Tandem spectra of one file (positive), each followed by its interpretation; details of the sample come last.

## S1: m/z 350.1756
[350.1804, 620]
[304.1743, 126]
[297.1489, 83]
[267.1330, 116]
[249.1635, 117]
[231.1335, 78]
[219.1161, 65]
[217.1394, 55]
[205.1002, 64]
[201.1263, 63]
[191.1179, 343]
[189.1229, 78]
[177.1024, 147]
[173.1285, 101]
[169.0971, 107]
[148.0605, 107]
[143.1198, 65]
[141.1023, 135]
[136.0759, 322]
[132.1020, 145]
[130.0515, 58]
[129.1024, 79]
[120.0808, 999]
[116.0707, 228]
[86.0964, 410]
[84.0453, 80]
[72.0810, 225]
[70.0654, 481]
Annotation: Fragments with one fitting formula: 120.0808 C8H10N+, 116.0707 C5H10NO2+, 86.0964 C5H12N+, 84.0453 C4H6NO+, 72.0810 C4H10N+, 70.0654 C4H8N+. RT 0.9 min.

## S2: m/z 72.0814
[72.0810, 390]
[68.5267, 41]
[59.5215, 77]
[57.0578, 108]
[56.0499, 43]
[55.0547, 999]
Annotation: Tentative composition C4H10N+. Confidence 0.87. RT 0.9 min.
Peak formulas, by exact mass: 72.0810 C4H10N+ (precursor); 56.0499 C3H6N+; 55.0547 C4H7+

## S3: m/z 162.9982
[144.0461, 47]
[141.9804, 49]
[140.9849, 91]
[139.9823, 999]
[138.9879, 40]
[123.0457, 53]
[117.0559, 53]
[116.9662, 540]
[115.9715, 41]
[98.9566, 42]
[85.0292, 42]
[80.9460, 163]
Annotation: Likely inorganic or metal-containing ion. Confidence 0.80. RT 0.9 min.

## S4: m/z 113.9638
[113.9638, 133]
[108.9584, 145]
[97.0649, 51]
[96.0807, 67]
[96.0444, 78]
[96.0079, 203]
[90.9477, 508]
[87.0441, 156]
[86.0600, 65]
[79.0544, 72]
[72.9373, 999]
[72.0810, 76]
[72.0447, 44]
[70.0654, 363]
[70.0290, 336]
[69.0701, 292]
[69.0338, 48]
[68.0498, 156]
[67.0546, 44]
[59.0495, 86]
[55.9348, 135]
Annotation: Reads as iron adduct ion (FeC2H4NO+). Confidence 0.97. RT 1.0 min.

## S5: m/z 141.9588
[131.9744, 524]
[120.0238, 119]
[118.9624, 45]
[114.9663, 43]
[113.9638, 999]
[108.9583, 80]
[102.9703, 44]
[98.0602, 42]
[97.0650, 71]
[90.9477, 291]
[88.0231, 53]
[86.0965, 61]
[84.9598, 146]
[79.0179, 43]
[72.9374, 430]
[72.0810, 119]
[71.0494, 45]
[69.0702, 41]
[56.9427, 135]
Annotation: Likely inorganic or metal-containing ion. Confidence 0.80. RT 1.0 min.

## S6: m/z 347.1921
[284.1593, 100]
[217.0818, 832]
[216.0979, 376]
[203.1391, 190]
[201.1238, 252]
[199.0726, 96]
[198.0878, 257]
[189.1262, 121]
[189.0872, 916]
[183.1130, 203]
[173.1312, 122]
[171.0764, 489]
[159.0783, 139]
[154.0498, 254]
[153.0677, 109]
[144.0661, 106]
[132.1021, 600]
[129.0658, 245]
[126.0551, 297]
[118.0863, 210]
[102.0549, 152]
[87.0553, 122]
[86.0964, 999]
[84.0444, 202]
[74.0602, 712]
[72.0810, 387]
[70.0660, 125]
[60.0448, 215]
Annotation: Likely formula C14H26N4O6 ([M+H]+, ion C14H27N4O6+). Confidence 0.85. RT 1.0 min.
Peak formulas, by exact mass: 284.1593 C13H22N3O4+; 217.0818 C8H13N2O5+; 216.0979 C8H14N3O4+; 203.1391 C9H19N2O3+; 201.1238 C9H17N2O3+; 199.0726 C8H11N2O4+; 198.0878 C8H12N3O3+; 189.0872 C7H13N2O4+; 183.1130 C9H15N2O2+; 171.0764 C7H11N2O3+; 154.0498 C7H8NO3+; 144.0661 C6H10NO3+; 132.1021 C6H14NO2+; 129.0658 C5H9N2O2+; 126.0551 C6H8NO2+; 118.0863 C5H12NO2+; 102.0549 C4H8NO2+; 87.0553 C3H7N2O+; 86.0964 C5H12N+; 84.0444 C4H6NO+; 74.0602 C3H8NO+; 72.0810 C4H10N+; 70.0660 C4H8N+; 60.0448 C2H6NO+

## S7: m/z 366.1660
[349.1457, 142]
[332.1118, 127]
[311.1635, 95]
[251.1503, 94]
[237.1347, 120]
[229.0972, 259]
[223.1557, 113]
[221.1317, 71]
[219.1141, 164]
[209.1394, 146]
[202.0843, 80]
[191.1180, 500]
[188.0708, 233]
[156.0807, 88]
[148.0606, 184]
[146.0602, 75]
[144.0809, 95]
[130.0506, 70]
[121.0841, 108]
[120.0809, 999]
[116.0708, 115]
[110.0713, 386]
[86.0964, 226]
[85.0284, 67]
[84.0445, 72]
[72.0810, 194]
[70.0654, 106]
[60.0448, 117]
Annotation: Tentatively Ala-Phe-Glu, CC(N)C(=O)NC(Cc1ccccc1)C(=O)NC(CCC(=O)O)C(=O)O or a related isomer (C17H23N3O6, [M+H]+). Confidence 0.51. RT 1.0 min.
Peak formulas, by exact mass: 229.0972 C13H13N2O2+; 219.1141 C12H15N2O2+; 191.1180 C11H15N2O+; 188.0708 C11H10NO2+; 156.0807 C11H10N+; 148.0606 C5H10NO4+; 146.0602 C9H8NO+; 144.0809 C10H10N+; 130.0506 C5H8NO3+; 120.0809 C8H10N+; 116.0708 C5H10NO2+; 110.0713 C5H8N3+; 86.0964 C5H12N+; 85.0284 C4H5O2+; 84.0445 C4H6NO+; 72.0810 C4H10N+; 70.0654 C4H8N+; 60.0448 C2H6NO+
Possible structures for C17H23N3O6 [M+H]+ (probability): Ala-Phe-Glu, CC(N)C(=O)NC(Cc1ccccc1)C(=O)NC(CCC(=O)O)C(=O)O, p=9%; Phe-Ala-Glu, CC(NC(=O)C(N)Cc1ccccc1)C(=O)NC(CCC(=O)O)C(=O)O, p=8%; not listed, p=83%

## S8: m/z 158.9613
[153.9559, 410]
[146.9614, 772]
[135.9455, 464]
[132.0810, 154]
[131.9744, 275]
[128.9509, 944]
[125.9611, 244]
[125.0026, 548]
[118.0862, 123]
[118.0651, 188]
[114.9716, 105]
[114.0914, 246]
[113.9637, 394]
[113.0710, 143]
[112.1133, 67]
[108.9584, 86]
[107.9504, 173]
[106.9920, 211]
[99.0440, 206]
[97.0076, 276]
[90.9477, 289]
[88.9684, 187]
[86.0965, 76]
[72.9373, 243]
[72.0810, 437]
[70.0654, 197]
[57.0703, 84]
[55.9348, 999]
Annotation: Likely inorganic or metal-containing ion. Confidence 0.80. RT 1.0 min.

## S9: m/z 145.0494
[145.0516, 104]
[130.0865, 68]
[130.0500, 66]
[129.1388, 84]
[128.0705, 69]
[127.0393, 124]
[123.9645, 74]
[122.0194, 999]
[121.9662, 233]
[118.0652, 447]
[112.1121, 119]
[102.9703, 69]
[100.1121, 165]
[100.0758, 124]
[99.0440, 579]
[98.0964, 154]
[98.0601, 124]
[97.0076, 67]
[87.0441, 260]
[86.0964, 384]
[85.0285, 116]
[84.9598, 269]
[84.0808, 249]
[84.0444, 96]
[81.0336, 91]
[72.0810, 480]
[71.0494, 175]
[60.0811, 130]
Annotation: Precursor loses H2O to 127.0393, CH2O2 to 99.0440, C2H4O2 to 85.0285, C2H2O3 to 71.0494. Fragments with one fitting formula: 87.0441 C4H7O2+, 85.0285 C4H5O2+, 84.0444 C4H6NO+. RT 1.0 min.

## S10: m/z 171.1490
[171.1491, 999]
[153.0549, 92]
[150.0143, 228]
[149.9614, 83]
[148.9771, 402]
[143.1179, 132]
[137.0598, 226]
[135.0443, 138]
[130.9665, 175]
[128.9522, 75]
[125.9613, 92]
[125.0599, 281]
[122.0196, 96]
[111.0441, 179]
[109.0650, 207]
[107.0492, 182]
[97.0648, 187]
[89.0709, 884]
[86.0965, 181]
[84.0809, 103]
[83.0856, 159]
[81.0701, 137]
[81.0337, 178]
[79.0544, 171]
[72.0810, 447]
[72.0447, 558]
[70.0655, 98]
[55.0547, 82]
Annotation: Tentative composition C9H19N2O+. Confidence 0.63. RT 1.0 min.
Peak formulas, by exact mass: 171.1491 C9H19N2O+ (precursor); 143.1179 C7H15N2O+; 97.0648 C6H9O+; 89.0709 C3H9N2O+; 86.0965 C5H12N+; 84.0809 C5H10N+; 83.0856 C6H11+; 81.0701 C6H9+; 81.0337 C5H5O+; 79.0544 C6H7+; 72.0810 C4H10N+; 72.0447 C3H6NO+; 70.0655 C4H8N+; 55.0547 C4H7+

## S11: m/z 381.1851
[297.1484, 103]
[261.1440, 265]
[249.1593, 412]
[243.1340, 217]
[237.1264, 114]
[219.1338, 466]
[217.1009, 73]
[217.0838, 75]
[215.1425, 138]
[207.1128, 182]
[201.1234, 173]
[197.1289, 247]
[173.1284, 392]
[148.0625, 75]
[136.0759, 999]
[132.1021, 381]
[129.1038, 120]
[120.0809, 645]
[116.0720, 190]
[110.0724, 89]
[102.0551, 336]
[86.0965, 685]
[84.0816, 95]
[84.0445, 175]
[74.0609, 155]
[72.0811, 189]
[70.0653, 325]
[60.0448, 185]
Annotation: Likely formula C15H28N2O9 ([M+H]+, ion C15H29N2O9+). Class: Carboxylic acids and derivatives. Confidence 0.74. RT 1.0 min.
Peak formulas, by exact mass: 261.1440 C11H21N2O5+; 249.1593 C14H21N2O2+; 243.1340 C11H19N2O4+; 219.1338 C9H19N2O4+; 207.1128 C11H15N2O2+; 201.1234 C9H17N2O3+; 197.1289 C10H17N2O2+; 173.1284 C8H17N2O2+; 136.0759 C8H10NO+; 132.1021 C6H14NO2+; 120.0809 C8H10N+; 102.0551 C4H8NO2+; 86.0965 C5H12N+; 84.0816 C5H10N+; 84.0445 C4H6NO+; 74.0609 C3H8NO+; 72.0811 C4H10N+; 70.0653 C4H8N+; 60.0448 C2H6NO+

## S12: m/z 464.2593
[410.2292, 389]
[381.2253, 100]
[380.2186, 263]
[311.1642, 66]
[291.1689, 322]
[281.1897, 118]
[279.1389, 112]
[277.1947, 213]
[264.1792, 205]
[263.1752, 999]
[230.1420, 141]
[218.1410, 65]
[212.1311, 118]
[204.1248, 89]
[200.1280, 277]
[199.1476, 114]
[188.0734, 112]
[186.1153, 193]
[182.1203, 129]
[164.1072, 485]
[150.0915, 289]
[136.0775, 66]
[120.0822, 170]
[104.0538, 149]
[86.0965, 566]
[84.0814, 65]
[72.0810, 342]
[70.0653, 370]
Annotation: Precursor loses 3 H2O to 410.2292. Fragments with one fitting formula: 86.0965 C5H12N+, 84.0814 C5H10N+, 72.0810 C4H10N+, 70.0653 C4H8N+. RT 1.0 min.

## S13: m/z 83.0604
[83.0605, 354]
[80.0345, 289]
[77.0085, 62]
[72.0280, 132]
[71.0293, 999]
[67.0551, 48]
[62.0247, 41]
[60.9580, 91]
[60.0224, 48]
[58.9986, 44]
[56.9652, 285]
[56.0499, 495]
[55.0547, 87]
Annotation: Precursor loses HCN to 56.0499. Fragments with one fitting formula: 56.0499 C3H6N+, 55.0547 C4H7+. RT 1.1 min.

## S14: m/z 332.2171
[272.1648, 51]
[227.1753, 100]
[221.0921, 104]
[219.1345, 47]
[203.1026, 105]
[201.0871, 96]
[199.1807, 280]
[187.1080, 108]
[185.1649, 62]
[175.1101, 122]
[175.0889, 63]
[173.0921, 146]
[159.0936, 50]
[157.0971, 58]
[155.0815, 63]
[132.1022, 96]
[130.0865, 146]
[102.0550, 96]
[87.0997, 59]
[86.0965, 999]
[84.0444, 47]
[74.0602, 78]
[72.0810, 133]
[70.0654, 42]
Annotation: Tentatively Leu-Ser-Ile, CCC(C)C(NC(=O)C(CO)NC(=O)C(N)CC(C)C)C(=O)O or a related isomer (C15H29N3O5, [M+H]+). Confidence 0.52. RT 1.1 min.
Peak formulas, by exact mass: 227.1753 C12H23N2O2+; 219.1345 C9H19N2O4+; 203.1026 C8H15N2O4+; 201.0871 C8H13N2O4+; 199.1807 C11H23N2O+; 187.1080 C8H15N2O3+; 185.1649 C10H21N2O+; 173.0921 C7H13N2O3+; 157.0971 C7H13N2O2+; 155.0815 C7H11N2O2+; 132.1022 C6H14NO2+; 130.0865 C6H12NO2+; 102.0550 C4H8NO2+; 86.0965 C5H12N+; 84.0444 C4H6NO+; 74.0602 C3H8NO+; 72.0810 C4H10N+; 70.0654 C4H8N+

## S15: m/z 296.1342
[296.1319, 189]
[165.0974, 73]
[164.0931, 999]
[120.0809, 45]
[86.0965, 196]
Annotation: Tentatively N6,N6-Dimethyladenosine, CN(C)c1ncnc2c1ncn2C1OC(CO)C(O)C1O or a related isomer (C12H17N5O4, [M+H]+). Class: Purine nucleosides. Confidence 0.65. RT 1.1 min.
Peak formulas, by exact mass: 296.1319 C12H18N5O4+ (precursor); 164.0931 C7H10N5+; 120.0809 C8H10N+; 86.0965 C5H12N+
Possible structures for C12H17N5O4 [M+H]+ (probability): n6-ethyladenosine, CCNc1ncnc2c1ncn2C1OC(CO)C(O)C1O, p=30%; N6,N6-Dimethyladenosine, CN(C)c1ncnc2c1ncn2C1OC(CO)C(O)C1O, p=7%; not listed, p=63%

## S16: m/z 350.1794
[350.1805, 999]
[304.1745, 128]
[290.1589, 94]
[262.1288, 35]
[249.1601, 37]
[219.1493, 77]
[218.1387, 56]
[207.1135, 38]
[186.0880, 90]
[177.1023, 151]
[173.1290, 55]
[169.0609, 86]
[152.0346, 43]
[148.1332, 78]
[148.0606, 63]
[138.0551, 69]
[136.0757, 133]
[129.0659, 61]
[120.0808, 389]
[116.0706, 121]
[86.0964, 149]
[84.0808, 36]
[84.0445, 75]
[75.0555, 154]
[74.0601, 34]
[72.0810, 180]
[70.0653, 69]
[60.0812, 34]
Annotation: Tentative composition C15H28NO8+. Confidence 0.64. RT 1.1 min.
Peak formulas, by exact mass: 350.1805 C15H28NO8+ (precursor); 304.1745 C14H26NO6+; 290.1589 C13H24NO6+; 262.1288 C11H20NO6+; 218.1387 C10H20NO4+; 152.0346 C7H6NO3+; 148.1332 C7H18NO2+; 148.0606 C5H10NO4+; 138.0551 C7H8NO2+; 136.0757 C8H10NO+; 120.0808 C8H10N+; 116.0706 C5H10NO2+; 86.0964 C5H12N+; 84.0808 C5H10N+; 84.0445 C4H6NO+; 74.0601 C3H8NO+; 72.0810 C4H10N+; 70.0653 C4H8N+; 60.0812 C3H10N+

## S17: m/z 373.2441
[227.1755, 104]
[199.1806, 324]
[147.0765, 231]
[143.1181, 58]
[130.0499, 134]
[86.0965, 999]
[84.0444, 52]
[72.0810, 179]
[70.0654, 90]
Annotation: Tentatively Ile-Ile-Gln, CCC(C)C(N)C(=O)NC(C(=O)NC(CCC(N)=O)C(=O)O)C(C)CC or a related isomer (C17H32N4O5, [M+H]+). Class: Polypeptides. Confidence 0.52. RT 1.1 min.
Peak formulas, by exact mass: 227.1755 C12H23N2O2+; 199.1806 C11H23N2O+; 147.0765 C5H11N2O3+; 143.1181 C7H15N2O+; 130.0499 C5H8NO3+; 86.0965 C5H12N+; 84.0444 C4H6NO+; 72.0810 C4H10N+; 70.0654 C4H8N+
Possible structures for C17H32N4O5 [M+H]+ (probability): Ile-Ile-Gln, CCC(C)C(N)C(=O)NC(C(=O)NC(CCC(N)=O)C(=O)O)C(C)CC, p=12%; Ile-Leu-Gln, CCC(C)C(N)C(=O)NC(CC(C)C)C(=O)NC(CCC(N)=O)C(=O)O, p=4%; Leu-Leu-Gln, CC(C)CC(N)C(=O)NC(CC(C)C)C(=O)NC(CCC(N)=O)C(=O)O, p=3%; not listed, p=81%

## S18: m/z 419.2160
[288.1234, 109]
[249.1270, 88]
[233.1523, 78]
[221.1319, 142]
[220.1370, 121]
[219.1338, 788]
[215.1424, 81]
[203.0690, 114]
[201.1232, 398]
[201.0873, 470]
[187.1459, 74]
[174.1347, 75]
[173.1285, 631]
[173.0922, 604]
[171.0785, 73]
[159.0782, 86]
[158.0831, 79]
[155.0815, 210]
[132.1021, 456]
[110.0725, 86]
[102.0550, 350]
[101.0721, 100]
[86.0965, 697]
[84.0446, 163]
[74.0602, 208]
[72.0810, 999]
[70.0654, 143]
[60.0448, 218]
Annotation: Likely formula C17H30N4O8 ([M+H]+, ion C17H31N4O8+). A better scan would help confirm this. Confidence 0.72. RT 1.1 min.
Peak formulas, by exact mass: 288.1234 C16H18NO4+; 219.1338 C9H19N2O4+; 215.1424 C15H19O+; 201.1232 C9H17N2O3+; 201.0873 C8H13N2O4+; 173.1285 C8H17N2O2+; 173.0922 C7H13N2O3+; 155.0815 C7H11N2O2+; 132.1021 C6H14NO2+; 102.0550 C4H8NO2+; 101.0721 C4H9N2O+; 86.0965 C5H12N+; 84.0446 C4H6NO+; 74.0602 C3H8NO+; 72.0810 C4H10N+; 70.0654 C4H8N+; 60.0448 C2H6NO+

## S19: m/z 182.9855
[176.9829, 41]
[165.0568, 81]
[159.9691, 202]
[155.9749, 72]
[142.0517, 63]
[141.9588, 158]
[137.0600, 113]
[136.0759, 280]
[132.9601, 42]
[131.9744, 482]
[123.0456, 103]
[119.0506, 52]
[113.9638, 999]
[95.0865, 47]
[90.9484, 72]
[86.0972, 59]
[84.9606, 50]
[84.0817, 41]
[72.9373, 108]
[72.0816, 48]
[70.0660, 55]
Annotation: Reads as iron adduct ion (FeC5H7N2O2+). Confidence 0.95. RT 1.2 min.

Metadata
Species: Mus musculus
MS platform: Q-Exactive
Preparation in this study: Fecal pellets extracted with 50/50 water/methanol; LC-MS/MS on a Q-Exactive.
Material: feces
Treatment: intermittent hypoxia (IHH)
Medium: high-fat diet
Extract: 50/50 water/methanol
Genotype: LDLR knockout
Dose: 8 weeks
Cage: 2
Setting: In chamber
Time: collection 14
Latitude and longitude as deposited: 32.84 N, 117.26 W
Title: Mouse Fecal Metabolites
